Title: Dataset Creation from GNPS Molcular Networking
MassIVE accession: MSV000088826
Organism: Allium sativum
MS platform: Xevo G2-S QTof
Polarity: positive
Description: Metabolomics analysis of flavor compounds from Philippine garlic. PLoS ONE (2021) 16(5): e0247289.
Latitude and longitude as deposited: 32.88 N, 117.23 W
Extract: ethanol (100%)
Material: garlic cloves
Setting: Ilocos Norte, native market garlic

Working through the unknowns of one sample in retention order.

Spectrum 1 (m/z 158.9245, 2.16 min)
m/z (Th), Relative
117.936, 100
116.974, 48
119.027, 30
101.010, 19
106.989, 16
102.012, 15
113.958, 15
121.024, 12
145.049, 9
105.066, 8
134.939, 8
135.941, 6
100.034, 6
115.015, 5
Reads as inorganic or metal-containing ion. Confidence 0.80.

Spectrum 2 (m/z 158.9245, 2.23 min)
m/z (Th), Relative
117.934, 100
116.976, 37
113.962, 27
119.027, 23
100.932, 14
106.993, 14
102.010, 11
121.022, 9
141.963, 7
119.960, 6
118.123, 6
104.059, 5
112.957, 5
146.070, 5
Reads as inorganic or metal-containing ion. Confidence 0.80.

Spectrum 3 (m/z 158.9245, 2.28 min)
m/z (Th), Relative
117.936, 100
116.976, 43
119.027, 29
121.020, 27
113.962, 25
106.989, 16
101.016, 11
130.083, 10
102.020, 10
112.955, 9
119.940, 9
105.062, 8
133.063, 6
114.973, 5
Reads as inorganic or metal-containing ion. Confidence 0.80.

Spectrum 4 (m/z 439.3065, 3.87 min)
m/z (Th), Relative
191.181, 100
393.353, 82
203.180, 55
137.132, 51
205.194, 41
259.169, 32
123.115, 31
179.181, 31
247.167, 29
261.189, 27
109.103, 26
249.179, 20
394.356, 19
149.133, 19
Tentative composition C25H43O6+. Confidence 0.53.
Peak assignments: 247.167 = C16H23O2+ (C9H20O4 lost); 205.194 = C15H25+; 203.180 = C15H23+; 191.181 = C14H23+; 179.181 = C13H23+; 149.133 = C11H17+; 137.132 = C10H17+; 123.115 = C9H15+
